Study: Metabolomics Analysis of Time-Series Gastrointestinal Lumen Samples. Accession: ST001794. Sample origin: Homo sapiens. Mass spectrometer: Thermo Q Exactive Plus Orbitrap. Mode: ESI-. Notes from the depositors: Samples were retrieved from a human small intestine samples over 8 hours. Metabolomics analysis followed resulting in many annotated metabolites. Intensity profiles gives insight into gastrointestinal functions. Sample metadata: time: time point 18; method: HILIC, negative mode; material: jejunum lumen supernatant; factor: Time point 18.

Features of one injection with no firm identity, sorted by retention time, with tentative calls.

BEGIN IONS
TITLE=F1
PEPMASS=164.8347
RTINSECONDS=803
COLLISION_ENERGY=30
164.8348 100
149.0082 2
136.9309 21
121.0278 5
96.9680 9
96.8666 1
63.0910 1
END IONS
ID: Reads as inorganic or metal-containing ion.

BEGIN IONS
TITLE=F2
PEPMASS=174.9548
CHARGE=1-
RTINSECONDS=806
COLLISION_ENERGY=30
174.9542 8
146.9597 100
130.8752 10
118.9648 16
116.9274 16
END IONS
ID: Reads as calcium adduct ion (CaC3H3O6-).

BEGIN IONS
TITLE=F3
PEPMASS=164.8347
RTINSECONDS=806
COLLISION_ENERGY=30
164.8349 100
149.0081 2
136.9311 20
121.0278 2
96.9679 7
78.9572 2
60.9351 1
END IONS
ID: Reads as inorganic or metal-containing ion.

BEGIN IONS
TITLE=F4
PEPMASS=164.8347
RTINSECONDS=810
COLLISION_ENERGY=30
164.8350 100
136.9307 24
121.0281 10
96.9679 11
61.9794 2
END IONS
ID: Reads as inorganic or metal-containing ion.

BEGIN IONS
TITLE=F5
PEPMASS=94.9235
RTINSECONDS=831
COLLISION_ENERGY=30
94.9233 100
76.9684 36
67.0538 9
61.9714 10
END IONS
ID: Reads as inorganic or metal-containing ion. A better scan would help confirm this.

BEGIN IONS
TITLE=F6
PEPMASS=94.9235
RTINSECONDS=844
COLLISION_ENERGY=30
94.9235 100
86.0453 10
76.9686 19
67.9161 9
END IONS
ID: Reads as inorganic or metal-containing ion. A better scan would help confirm this.

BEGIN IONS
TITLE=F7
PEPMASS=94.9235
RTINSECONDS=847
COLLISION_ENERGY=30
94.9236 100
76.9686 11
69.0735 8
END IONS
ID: Reads as inorganic or metal-containing ion. A better scan would help confirm this.

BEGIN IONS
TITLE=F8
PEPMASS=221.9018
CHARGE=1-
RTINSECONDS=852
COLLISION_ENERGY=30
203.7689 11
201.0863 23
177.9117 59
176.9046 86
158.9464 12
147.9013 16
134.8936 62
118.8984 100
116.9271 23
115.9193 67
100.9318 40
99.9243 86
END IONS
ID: Reads as inorganic or metal-containing ion.

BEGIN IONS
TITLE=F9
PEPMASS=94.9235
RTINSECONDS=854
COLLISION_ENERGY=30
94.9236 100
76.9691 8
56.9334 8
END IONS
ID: Reads as inorganic or metal-containing ion. A better scan would help confirm this.

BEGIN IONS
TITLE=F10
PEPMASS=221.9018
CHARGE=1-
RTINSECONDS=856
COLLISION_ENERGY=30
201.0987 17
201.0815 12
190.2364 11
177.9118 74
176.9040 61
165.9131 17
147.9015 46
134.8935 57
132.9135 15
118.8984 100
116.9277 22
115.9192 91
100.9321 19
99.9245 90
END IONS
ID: Reads as inorganic or metal-containing ion.

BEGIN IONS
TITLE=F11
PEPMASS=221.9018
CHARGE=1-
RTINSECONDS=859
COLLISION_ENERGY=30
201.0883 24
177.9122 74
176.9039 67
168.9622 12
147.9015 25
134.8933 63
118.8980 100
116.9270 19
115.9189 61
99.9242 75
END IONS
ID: Reads as inorganic or metal-containing ion.

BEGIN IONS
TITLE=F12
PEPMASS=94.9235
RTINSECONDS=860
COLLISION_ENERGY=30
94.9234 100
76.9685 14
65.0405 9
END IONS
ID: Reads as inorganic or metal-containing ion. A better scan would help confirm this.

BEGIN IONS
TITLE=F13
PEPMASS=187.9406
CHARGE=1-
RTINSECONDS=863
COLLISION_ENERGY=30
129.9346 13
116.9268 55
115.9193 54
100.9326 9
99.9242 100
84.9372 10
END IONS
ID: Reads as inorganic or metal-containing ion.

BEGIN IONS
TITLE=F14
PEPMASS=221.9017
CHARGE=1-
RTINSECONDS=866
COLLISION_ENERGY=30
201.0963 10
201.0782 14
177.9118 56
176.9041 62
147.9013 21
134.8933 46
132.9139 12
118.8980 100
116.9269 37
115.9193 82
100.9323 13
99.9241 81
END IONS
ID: Reads as inorganic or metal-containing ion.

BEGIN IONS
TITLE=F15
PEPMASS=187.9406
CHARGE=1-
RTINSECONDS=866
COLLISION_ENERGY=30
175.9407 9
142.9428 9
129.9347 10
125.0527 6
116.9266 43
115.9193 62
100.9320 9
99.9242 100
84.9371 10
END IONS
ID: Reads as inorganic or metal-containing ion.

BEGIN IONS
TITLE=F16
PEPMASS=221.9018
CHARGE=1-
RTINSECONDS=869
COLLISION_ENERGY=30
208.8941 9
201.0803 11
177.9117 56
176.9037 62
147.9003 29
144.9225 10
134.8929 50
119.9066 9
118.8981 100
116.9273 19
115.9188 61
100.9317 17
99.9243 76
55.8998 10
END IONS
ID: Reads as inorganic or metal-containing ion.
